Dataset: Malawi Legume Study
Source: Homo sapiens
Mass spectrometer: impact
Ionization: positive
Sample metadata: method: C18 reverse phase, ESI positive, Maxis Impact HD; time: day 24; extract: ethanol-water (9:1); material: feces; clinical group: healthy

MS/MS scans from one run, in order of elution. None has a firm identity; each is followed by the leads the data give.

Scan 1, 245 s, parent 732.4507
    732.459 -> I=100 = precursor
    574.357 -> I=62 = C29H52NO10+
    556.349 -> I=45 = C29H50NO9+
    123.081 -> I=22 = C8H11O+
    575.361 -> I=13
    158.119 -> I=13
    113.057 -> I=12
    347.221 -> I=11 = C21H31O4+
    730.428 -> I=11
    557.346 -> I=10
Interpretation: Tentative composition C37H66NO13+. Class: Organooxygen compounds.

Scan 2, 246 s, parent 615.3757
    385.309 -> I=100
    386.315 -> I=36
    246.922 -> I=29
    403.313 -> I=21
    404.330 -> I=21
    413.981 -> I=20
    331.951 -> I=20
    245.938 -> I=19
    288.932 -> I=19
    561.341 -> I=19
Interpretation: Tentative composition C32H55O11+.

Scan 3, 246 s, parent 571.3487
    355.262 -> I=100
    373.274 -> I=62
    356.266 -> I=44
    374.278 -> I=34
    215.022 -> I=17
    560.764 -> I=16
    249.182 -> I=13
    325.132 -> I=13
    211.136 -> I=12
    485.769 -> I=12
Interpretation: The ion is C30H51O10+. Some main peaks are unassigned, so the spectrum may be mixed.

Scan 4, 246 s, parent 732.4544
    732.454 -> I=100 = precursor
    574.358 -> I=74 = C29H52NO10+
    556.342 -> I=30
    123.079 -> I=22 = C8H11O+
    575.364 -> I=22
    730.439 -> I=10
    113.057 -> I=10
    163.113 -> I=10 = C11H15O+
    730.478 -> I=9
    498.324 -> I=9 = C23H48NO10+
Interpretation: Tentative composition C37H66NO13+.

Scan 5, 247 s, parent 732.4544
    732.455 -> I=100 = precursor
    574.360 -> I=49 = C29H52NO10+
    556.348 -> I=29 = C29H50NO9+
    575.374 -> I=23
    123.080 -> I=22 = C8H11O+
    558.361 -> I=11
    233.150 -> I=11
    137.096 -> I=10 = C9H13O+
    245.193 -> I=9
    153.094 -> I=8
Interpretation: Tentative composition C37H66NO13+.

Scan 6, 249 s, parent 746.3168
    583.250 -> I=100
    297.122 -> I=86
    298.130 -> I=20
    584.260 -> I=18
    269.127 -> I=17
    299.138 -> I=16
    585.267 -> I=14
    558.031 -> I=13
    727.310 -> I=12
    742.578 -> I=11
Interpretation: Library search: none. Tentative formulas, best first: C41H48NO12+, score 0.14. Mass differences fit C6H10O5 to 584.260.

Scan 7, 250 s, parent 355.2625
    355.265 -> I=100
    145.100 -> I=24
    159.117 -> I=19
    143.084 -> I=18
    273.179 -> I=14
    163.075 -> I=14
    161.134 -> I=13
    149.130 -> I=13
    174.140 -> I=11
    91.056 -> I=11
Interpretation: Tentative composition C24H35O2+.

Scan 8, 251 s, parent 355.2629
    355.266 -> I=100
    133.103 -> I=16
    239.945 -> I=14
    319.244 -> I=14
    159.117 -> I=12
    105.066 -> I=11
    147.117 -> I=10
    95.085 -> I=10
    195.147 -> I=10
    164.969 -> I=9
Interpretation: Tentative composition C24H35O2+.

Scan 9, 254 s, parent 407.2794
    353.247 -> I=100 = C24H33O2+ (3 H2O lost)
    389.270 -> I=52 = C24H37O4+ (H2O lost)
    371.257 -> I=49 = C24H35O3+ (2 H2O lost)
    243.138 -> I=32
    213.163 -> I=31 = C16H21+
    307.238 -> I=19
    407.279 -> I=18 = precursor
    354.249 -> I=18
    335.240 -> I=16
    185.132 -> I=15 = C14H17+
Interpretation: The ion is C24H39O5+. A better scan would help confirm this.
Ranked candidates for C24H38O5 [M+H]+: 3-alpha-7-beta-12-keto, CC(CCC(=O)O)C1CCC2C3C(O)CC4CC(O)CCC4(C)C3CC(=O)C12C 0.06; 7-Ketodeoxycholic acid, CC(CCC(=O)O)C1CCC2C3C(=O)CC4CC(O)CCC4(C)C3CC(O)C12C 0.03; 3alpha,12beta-Dihydroxy-11-oxo-5beta-cholan-24-oic Acid, CC(CCC(=O)O)C1CCC2C3CCC4CC(O)CCC4(C)C3C(=O)C(O)C12C 0.03; not listed 0.88

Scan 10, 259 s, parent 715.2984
    158.117 -> I=100 = C8H16NO2+
    558.363 -> I=98
    559.363 -> I=27
    583.255 -> I=24
    133.085 -> I=22
    715.295 -> I=20 = precursor
    177.113 -> I=15
    89.060 -> I=15
    83.050 -> I=14 = C5H7O+
    297.121 -> I=10
Interpretation: Likely formula C38H42N4O10 ([M+H]+, ion C38H43N4O10+). Class: Tetrapyrroles and derivatives. A better scan would help confirm this.

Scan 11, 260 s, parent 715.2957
    558.362 -> I=100
    158.116 -> I=69
    177.112 -> I=43
    583.256 -> I=41 = C33H35N4O6+
    715.296 -> I=37 = precursor
    133.086 -> I=35
    584.261 -> I=25
    559.370 -> I=23
    297.125 -> I=20 = C17H17N2O3+
    89.060 -> I=16
Interpretation: Likely formula C38H42N4O10 ([M+H]+, ion C38H43N4O10+). A better scan would help confirm this.

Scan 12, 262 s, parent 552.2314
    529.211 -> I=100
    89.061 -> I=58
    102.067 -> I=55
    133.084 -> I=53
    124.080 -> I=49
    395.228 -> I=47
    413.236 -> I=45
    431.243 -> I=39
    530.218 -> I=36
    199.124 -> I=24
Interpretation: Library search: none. Formula: undetermined. By mass alone: 89.061 C4H9O2+.

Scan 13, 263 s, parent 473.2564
    357.282 -> I=100 = C21H41O2S+
    375.293 -> I=14
    206.099 -> I=11
    232.133 -> I=10
    195.140 -> I=10 = C12H19O2+
    337.098 -> I=10
    212.924 -> I=9
    240.117 -> I=9
    413.090 -> I=9
    358.282 -> I=8
Interpretation: [M+H]+ of C24H40O7S; a weak lead is CC(CCC(=O)O)C1CCC2C3CCC4CC(OS(=O)(=O)O)CCC4(C)C3CC(O)C12C or something close to it. Class: Steroids and steroid derivatives.

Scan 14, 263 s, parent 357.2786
    357.277 -> I=100 = precursor
    163.076 -> I=52 = C10H11O2+
    355.281 -> I=15
    175.146 -> I=15
    135.114 -> I=12
    195.139 -> I=10 = C12H19O2+
    275.200 -> I=8 = C18H27O2+ (C6H10 lost)
    221.151 -> I=8
    247.171 -> I=7
    257.224 -> I=7
Interpretation: Tentative composition C24H37O2+. May be an in-source fragment.

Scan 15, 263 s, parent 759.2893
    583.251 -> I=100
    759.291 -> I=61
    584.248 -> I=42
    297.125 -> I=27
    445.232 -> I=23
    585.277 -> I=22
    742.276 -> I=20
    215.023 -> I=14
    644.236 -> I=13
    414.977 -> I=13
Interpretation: Tentative composition C39H43N4O12+. A better scan would help confirm this.

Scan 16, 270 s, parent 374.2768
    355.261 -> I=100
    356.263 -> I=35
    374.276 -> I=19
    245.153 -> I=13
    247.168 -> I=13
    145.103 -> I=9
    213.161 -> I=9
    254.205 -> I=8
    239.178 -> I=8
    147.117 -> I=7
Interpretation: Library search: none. Formula: undetermined. By mass alone: 147.117 C11H15+, 145.103 C11H13+.

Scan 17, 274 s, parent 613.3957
    383.331 -> I=100 = C27H43O+
    401.337 -> I=45
    419.355 -> I=41 = C27H47O3+
    384.336 -> I=38
    365.320 -> I=20
    578.371 -> I=17
    577.378 -> I=16 = C33H53O8+ (2 H2O lost)
    337.103 -> I=15
    402.348 -> I=14
    431.272 -> I=14
Interpretation: Likely formula C33H56O10 ([M+H]+, ion C33H57O10+).

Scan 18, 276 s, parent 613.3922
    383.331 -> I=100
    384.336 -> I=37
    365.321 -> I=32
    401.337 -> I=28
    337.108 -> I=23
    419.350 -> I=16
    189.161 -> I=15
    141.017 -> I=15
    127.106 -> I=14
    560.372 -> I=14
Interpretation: Likely formula C33H56O10 ([M+H]+, ion C33H57O10+).

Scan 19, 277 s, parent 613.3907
    383.331 -> I=100 = C27H43O+
    401.343 -> I=31 = C27H45O2+
    384.333 -> I=23
    337.100 -> I=17
    365.317 -> I=16
    283.240 -> I=13
    402.344 -> I=10
    355.333 -> I=10
    559.360 -> I=10 = C33H51O7+ (3 H2O lost)
    201.164 -> I=9 = C15H21+
Interpretation: Likely formula C33H56O10 ([M+H]+, ion C33H57O10+). Class: Steroids and steroid derivatives.
Ranked candidates for C33H56O10 [M+H]+: cholestane-3,7,12,25-tetrol-3-glucuronide, CC(CCCC(C)(C)O)C1CCC2C3C(O)CC4CC(OC5OC(C(=O)O)C(O)C(O)C5O)CCC4(C)C3CC(O)C12C 0.19; not listed 0.81

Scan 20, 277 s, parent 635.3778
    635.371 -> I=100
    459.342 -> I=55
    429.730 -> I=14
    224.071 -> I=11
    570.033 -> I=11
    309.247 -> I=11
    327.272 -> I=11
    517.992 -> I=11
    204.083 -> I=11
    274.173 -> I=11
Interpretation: Tentative composition C33H56NaO10+. A better scan would help confirm this.

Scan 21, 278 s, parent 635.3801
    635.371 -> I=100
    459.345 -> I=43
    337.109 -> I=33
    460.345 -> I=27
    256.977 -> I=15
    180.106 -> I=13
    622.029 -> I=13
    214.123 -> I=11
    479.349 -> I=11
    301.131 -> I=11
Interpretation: Tentative composition C33H56NaO10+. A better scan would help confirm this.

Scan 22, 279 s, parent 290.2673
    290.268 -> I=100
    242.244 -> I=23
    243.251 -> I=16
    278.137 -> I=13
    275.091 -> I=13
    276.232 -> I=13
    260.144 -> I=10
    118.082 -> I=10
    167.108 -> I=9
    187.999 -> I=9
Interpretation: Tentative composition C16H36NO3+. A better scan would help confirm this.

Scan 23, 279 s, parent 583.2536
    583.254 -> I=100 = precursor
    297.120 -> I=56 = C12H17N4O5+
    298.126 -> I=36
    217.030 -> I=19
    227.116 -> I=18 = C14H15N2O+
    271.106 -> I=13 = C15H15N2O3+
    462.214 -> I=12
    204.941 -> I=12
    541.304 -> I=11
    450.214 -> I=10
Interpretation: Likely formula C33H34N4O6 ([M+H]+, ion C33H35N4O6+). A better scan would help confirm this.

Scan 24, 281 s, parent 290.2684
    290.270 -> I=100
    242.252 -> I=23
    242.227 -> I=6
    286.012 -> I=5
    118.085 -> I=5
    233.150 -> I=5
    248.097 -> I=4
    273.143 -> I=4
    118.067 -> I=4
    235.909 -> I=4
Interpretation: Tentative composition C16H36NO3+. A better scan would help confirm this.

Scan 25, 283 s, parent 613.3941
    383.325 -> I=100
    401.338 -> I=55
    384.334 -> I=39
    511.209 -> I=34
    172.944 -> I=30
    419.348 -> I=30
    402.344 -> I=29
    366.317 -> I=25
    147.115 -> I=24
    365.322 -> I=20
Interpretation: The ion is C33H57O10+.

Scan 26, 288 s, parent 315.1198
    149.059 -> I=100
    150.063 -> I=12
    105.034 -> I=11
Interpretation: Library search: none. Tentative formulas, best first: C13H19N2O7+, score 0.19.

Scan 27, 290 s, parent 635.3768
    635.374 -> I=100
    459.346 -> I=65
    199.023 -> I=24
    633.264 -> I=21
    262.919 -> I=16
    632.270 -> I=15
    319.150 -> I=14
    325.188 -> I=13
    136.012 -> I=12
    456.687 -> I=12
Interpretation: Tentative composition C33H56NaO10+. A better scan would help confirm this.

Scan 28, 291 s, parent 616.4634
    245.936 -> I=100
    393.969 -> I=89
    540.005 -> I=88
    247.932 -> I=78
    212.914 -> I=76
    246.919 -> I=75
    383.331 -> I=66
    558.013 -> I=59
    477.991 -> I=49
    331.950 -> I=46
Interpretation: The ion is C30H66NO11+. A better scan would help confirm this. Some main peaks are unassigned, so the spectrum may be mixed.

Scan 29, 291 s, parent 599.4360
    117.091 -> I=100 = C6H13O2+
    175.132 -> I=69 = C9H19O3+
    233.169 -> I=33
    599.441 -> I=30 = precursor
    234.178 -> I=21
    176.136 -> I=15
    349.256 -> I=15 = C18H37O6+
    291.215 -> I=14 = C15H31O5+
    597.262 -> I=12
    337.115 -> I=10
Interpretation: Tentatively PPG (10), CC(O)COC(C)COC(C)COC(C)COC(C)COC(C)COC(C)COC(C)COC(C)COC(C)CO (C30H62O11, [M+H]+). Class: Organooxygen compounds.
Ranked candidates for C30H62O11 [M+H]+: PPG (10), CC(O)COC(C)COC(C)COC(C)COC(C)COC(C)COC(C)COC(C)COC(C)COC(C)CO 0.52; CC(O)COC(C)COC(C)COC(C)COC(C)COCC(C)OCC(C)OCC(C)OCC(C)OCC(C)O 0.18; not listed 0.30

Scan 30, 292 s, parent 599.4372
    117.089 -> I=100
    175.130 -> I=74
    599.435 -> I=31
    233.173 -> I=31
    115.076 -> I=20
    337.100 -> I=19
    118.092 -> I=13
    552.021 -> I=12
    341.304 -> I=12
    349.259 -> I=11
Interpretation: The ion is C30H63O11+. Some main peaks are unassigned, so the spectrum may be mixed.
